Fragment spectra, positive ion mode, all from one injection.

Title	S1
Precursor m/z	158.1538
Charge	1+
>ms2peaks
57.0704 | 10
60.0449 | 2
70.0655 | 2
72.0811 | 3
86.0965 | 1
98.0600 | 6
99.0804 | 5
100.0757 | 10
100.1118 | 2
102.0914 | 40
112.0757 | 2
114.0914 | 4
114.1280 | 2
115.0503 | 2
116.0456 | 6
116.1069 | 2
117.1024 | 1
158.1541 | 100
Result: C9H20NO+; most likely C9H19NO as [M+H]+. No structure assigned. Estimated probability 0.89. Eluted at 5.7 min.
Peak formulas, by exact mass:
  158.1541: C9H20NO+ precursor
  116.1069: C6H14NO+ (C3H6 lost)
  114.0914: C6H12NO+ (C3H8 lost)
  102.0914: C5H12NO+ (C4H8 lost)
  100.1118: C6H14N+ (C3H6O lost)
  100.0757: C5H10NO+ (C4H10 lost)
  99.0804: C6H11O+ (C3H9N lost)
  72.0811: C4H10N+ (C5H10O lost)
  70.0655: C4H8N+ (C5H12O lost)
  60.0449: C2H6NO+ (C7H14 lost)
  57.0704: C4H9+

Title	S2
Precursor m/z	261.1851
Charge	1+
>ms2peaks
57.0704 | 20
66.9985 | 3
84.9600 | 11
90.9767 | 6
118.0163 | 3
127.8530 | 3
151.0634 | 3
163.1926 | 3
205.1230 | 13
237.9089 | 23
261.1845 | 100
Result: Precursor loses C4H8 to 205.1230. By mass alone: 57.0704 C4H9+. No formula scored well. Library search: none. Eluted at 9.0 min.

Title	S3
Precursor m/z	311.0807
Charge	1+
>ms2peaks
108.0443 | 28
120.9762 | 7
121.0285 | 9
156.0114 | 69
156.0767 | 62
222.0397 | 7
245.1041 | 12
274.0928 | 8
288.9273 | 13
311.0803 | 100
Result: [M+H]+ of C12H14N4O4S, probably Sulfadimethoxine, COc1cc(NS(=O)(=O)c2ccc(N)cc2)nc(OC)n1. Class: Benzene and substituted derivatives. Estimated probability 0.75. Eluted at 3.0 min.
Candidates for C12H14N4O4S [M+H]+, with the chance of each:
  Sulfadimethoxine, COc1cc(NS(=O)(=O)c2ccc(N)cc2)nc(OC)n1: 0.75
  sulphamoprine, COc1cc(OC)nc(NS(=O)(=O)c2ccc(N)cc2)n1: 0.09
  Sulfadoxine, COc1ncnc(NS(=O)(=O)c2ccc(N)cc2)c1OC: 0.05
  none of these: 0.11
Peak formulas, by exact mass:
  311.0803: C12H15N4O4S+ precursor
  245.1041: C12H13N4O2+ (H2O2S lost)
  222.0397: C8H6N4O4+•
  156.0767: C6H10N3O2+
  156.0114: C6H6NO2S+
  121.0285: C7H5O2+
  108.0443: C6H6NO+

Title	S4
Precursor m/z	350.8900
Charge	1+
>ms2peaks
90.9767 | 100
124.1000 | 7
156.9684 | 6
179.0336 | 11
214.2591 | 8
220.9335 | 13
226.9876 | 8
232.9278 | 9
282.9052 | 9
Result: Likely inorganic or metal-containing ion. Estimated probability 0.80. Eluted at 1.3 min.

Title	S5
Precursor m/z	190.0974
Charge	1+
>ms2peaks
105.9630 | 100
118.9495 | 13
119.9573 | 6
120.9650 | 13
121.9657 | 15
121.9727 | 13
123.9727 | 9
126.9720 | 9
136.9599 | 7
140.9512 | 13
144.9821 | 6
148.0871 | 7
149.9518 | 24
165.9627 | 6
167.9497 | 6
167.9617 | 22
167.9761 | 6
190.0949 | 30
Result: Likely inorganic or metal-containing ion. This scan alone may not settle the call. Estimated probability 0.78. Eluted at 7.8 min.

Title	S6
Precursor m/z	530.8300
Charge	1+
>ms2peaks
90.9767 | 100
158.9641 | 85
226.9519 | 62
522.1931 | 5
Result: Likely inorganic or metal-containing ion. Estimated probability 0.80. Eluted at 7.7 min.

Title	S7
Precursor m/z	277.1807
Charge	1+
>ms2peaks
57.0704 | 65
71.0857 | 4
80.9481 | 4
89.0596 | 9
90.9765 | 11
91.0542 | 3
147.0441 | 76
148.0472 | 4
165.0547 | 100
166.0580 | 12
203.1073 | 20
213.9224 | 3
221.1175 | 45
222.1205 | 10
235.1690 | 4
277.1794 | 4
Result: [M+H]+ of C17H24O3, probably 3,5-Di-tert-butyl-4-hydroxycinnamic acid, (E)-, CC(C)(C)c1cc(C=CC(=O)O)cc(C(C)(C)C)c1O. Estimated probability 0.71. Eluted at 5.0 min.
Candidates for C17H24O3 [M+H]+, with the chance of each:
  3,5-Di-tert-butyl-4-hydroxycinnamic acid, (E)-, CC(C)(C)c1cc(C=CC(=O)O)cc(C(C)(C)C)c1O: 0.71
  6,8-ditert-butyl-2-hydroxy-2,3-dihydrochromen-4-one, CC(C)(C)c1cc2c(c(C(C)(C)C)c1)OC(O)CC2=O: 0.04
  none of these: 0.25
Peak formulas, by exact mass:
  277.1794: C17H25O3+ precursor
  235.1690: C15H23O2+ (C2H2O lost)
  221.1175: C13H17O3+ (C4H8 lost)
  203.1073: C13H15O2+ (C4H10O lost)
  165.0547: C9H9O3+
  147.0441: C9H7O2+ coumaroyl acylium
  57.0704: C4H9+

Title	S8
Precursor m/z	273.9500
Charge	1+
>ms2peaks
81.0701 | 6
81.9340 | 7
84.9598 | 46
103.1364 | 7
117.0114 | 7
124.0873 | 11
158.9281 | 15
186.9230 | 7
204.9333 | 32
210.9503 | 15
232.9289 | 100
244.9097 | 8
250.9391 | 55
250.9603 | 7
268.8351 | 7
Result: Likely inorganic or metal-containing ion. Estimated probability 0.80. Eluted at 3.9 min.

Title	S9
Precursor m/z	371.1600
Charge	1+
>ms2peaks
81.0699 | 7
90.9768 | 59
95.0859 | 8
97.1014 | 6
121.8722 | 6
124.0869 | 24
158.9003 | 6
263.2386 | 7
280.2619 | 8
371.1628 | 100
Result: By mass alone: 97.1014 C7H13+, 95.0859 C7H11+, 81.0699 C6H9+. No formula scored well. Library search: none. Eluted at 5.2 min.

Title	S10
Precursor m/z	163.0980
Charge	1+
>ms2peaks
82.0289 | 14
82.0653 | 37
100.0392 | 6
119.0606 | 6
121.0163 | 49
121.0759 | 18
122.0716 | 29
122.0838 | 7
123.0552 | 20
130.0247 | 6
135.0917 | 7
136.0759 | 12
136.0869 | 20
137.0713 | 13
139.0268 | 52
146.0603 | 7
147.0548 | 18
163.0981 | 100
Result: Ion formula probably C8H11N4+. Eluted at 5.8 min.

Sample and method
Instrument: Q Exactive
Run type: blank
Dataset: ONR MouseStudy
